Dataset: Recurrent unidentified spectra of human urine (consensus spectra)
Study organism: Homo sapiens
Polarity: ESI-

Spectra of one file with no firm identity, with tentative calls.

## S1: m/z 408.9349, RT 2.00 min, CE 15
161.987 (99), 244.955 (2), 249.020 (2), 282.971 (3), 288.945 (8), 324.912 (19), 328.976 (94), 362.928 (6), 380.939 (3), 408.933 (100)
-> Likely inorganic or metal-containing ion. Estimated probability 0.80.

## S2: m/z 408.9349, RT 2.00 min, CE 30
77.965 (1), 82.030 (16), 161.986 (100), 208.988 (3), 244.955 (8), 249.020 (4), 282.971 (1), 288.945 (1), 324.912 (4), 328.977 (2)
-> Likely inorganic or metal-containing ion. Estimated probability 0.80.

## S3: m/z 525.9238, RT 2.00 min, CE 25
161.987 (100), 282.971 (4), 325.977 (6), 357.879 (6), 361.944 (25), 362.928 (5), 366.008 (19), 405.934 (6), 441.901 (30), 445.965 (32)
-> Likely inorganic or metal-containing ion. Estimated probability 0.80.

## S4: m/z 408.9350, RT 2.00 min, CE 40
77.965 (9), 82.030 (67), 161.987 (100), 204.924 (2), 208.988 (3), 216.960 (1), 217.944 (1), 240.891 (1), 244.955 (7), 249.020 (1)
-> Likely inorganic or metal-containing ion. Estimated probability 0.80.

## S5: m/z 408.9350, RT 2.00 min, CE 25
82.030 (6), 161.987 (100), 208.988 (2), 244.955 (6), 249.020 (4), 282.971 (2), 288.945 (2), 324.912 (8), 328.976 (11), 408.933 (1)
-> Likely inorganic or metal-containing ion. Estimated probability 0.80.

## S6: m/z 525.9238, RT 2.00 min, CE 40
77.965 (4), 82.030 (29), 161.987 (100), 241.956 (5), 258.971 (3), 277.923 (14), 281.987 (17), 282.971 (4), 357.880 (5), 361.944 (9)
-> Likely inorganic or metal-containing ion. Estimated probability 0.80.

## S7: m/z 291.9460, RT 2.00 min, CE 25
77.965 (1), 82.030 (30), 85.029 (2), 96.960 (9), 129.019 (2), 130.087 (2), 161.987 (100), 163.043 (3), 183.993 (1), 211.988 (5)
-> Likely inorganic or metal-containing ion. A better scan would help confirm this. Estimated probability 0.78.

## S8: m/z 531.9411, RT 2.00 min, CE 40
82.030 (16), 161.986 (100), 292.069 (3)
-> Likely inorganic or metal-containing ion. A better scan would help confirm this. Estimated probability 0.78.

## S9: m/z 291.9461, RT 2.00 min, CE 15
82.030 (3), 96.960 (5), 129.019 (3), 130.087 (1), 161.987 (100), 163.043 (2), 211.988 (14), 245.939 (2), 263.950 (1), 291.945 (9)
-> Likely inorganic or metal-containing ion. Estimated probability 0.80.

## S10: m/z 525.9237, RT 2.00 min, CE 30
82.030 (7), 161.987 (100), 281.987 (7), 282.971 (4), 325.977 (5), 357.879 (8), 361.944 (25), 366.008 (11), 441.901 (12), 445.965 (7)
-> Likely inorganic or metal-containing ion. Estimated probability 0.80.

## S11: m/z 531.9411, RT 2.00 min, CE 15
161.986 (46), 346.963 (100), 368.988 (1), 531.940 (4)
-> Likely inorganic or metal-containing ion. A better scan would help confirm this. Estimated probability 0.78.

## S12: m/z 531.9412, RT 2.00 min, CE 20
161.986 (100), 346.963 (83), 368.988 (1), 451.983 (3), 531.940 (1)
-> Likely inorganic or metal-containing ion. A better scan would help confirm this. Estimated probability 0.78.

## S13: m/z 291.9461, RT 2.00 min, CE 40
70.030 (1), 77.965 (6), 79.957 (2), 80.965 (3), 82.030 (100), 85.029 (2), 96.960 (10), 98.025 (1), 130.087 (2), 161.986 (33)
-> Likely inorganic or metal-containing ion. A better scan would help confirm this. Estimated probability 0.78.

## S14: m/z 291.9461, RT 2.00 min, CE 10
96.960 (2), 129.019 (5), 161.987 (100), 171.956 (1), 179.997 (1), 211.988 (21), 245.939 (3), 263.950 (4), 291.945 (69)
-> Likely inorganic or metal-containing ion. Estimated probability 0.80.

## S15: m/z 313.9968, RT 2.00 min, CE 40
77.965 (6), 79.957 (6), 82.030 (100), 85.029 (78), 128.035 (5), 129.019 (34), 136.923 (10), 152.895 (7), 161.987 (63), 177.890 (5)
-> Tentative formulas, best first: C11H8NO8S- (score 0.59, explains 76%). If right, neutral C11H9NO8S, [M-H]-. Under C11H8NO8S-: main product ions: 161.987 C4H4NO4S-, 129.019 C5H5O4-, 82.030 C4H4NO-.

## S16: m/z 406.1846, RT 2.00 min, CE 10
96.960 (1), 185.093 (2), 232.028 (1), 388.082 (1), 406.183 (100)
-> Tentative composition C16H28N3O9-. A better scan would help confirm this.

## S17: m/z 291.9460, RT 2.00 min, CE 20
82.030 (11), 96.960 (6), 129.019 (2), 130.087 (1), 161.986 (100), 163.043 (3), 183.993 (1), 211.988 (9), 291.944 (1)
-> Likely inorganic or metal-containing ion. Estimated probability 0.80.

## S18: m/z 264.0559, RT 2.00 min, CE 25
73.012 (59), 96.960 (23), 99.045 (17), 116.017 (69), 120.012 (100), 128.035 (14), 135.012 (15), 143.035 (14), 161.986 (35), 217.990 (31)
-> Tentative formulas, best first: C9H14NO6S- (score 0.73, explains 97%). If right, neutral C9H15NO6S, [M-H]-. Under C9H14NO6S-: main product ions: 161.986 C4H4NO4S-, 143.035 C6H7O4-, 135.012 C4H7O3S-, 128.035 C5H6NO3-, 120.012 C3H6NO2S-, 116.017 C4H6NOS-, 99.045 C5H7O2-, 96.960 HO4S-, 73.012 C3H5S-. Mass differences fit C5H7NO3 to 135.012.

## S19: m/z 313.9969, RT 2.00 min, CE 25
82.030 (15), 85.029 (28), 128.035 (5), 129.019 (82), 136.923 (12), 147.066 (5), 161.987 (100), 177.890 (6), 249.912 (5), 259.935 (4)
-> Tentative formulas, best first: C11H8NO8S- (score 0.59, explains 64%). If right, neutral C11H9NO8S, [M-H]-. Under C11H8NO8S-: main product ions: 161.987 C4H4NO4S-, 129.019 C5H5O4-, 82.030 C4H4NO-.

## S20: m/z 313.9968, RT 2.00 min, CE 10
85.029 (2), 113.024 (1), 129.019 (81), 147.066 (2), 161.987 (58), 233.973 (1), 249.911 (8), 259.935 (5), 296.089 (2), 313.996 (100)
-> Tentative formulas, best first: C11H8NO8S- (score 0.23, explains 64%).

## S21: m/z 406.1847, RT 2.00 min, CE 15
88.988 (1, C2HO4-), 96.960 (1), 101.024 (1), 185.093 (13, C8H13N2O3-), 232.029 (2), 254.834 (1), 306.077 (1), 319.067 (1), 388.083 (5), 406.183 (100, C16H28N3O9- (precursor))
-> Likely formula C16H29N3O9 ([M-H]-, ion C16H28N3O9-). A better scan would help confirm this. Estimated probability 0.81.

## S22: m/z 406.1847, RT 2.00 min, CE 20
59.014 (2), 96.960 (2), 100.040 (3, C4H6NO2-), 101.024 (3, C4H5O3-), 141.103 (2), 185.093 (60, C8H13N2O3-), 216.034 (2), 232.029 (4), 388.083 (4), 406.183 (100, C16H28N3O9- (precursor))
-> Likely formula C16H29N3O9 ([M-H]-, ion C16H28N3O9-). A better scan would help confirm this. Estimated probability 0.81.

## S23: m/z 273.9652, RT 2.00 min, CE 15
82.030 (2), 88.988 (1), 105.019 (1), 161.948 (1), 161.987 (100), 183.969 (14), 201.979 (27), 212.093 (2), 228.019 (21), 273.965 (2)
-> Likely inorganic or metal-containing ion. Estimated probability 0.80.

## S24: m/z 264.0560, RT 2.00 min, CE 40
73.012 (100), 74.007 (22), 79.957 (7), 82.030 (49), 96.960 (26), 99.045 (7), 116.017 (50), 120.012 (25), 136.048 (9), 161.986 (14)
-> Tentative formulas, best first: C9H14NO6S- (score 0.67, explains 85%). If right, neutral C9H15NO6S, [M-H]-. Under C9H14NO6S-: main product ions: 161.986 C4H4NO4S-, 120.012 C3H6NO2S-, 116.017 C4H6NOS-, 99.045 C5H7O2-, 96.960 HO4S-, 82.030 C4H4NO-, 74.007 C2H4NS-, 73.012 C3H5S-.

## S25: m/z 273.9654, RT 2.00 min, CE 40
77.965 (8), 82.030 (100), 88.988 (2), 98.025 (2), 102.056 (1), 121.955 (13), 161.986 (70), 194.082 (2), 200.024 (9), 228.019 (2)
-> Likely inorganic or metal-containing ion. Estimated probability 0.80.

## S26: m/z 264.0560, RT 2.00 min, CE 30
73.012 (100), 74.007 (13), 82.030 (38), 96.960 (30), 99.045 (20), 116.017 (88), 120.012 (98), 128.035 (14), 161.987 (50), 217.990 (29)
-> Tentative formulas, best first: C9H14NO6S- (score 0.71, explains 93%). If right, neutral C9H15NO6S, [M-H]-. Under C9H14NO6S-: fragments: 161.987 C4H4NO4S-, 128.035 C5H6NO3-, 120.012 C3H6NO2S-, 116.017 C4H6NOS-, 99.045 C5H7O2-, 96.960 HO4S-, 82.030 C4H4NO-, 74.007 C2H4NS-, 73.012 C3H5S-.

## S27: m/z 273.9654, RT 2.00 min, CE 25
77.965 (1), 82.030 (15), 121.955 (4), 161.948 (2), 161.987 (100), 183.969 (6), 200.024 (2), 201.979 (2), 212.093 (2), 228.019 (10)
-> Likely inorganic or metal-containing ion. Estimated probability 0.80.

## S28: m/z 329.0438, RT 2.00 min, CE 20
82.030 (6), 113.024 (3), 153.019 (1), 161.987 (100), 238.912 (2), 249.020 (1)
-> Tentative formulas, best first: C12H13N2O7S- (score 0.19, explains 92%). Small ions: 82.030 C4H4NO-.

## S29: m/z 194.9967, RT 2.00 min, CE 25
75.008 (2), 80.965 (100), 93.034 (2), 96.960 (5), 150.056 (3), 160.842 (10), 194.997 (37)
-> Likely inorganic or metal-containing ion. Estimated probability 0.80.

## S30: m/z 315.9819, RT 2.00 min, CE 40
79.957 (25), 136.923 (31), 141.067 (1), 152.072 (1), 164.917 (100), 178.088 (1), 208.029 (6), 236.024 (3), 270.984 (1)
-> Likely inorganic or metal-containing ion. Estimated probability 0.80.
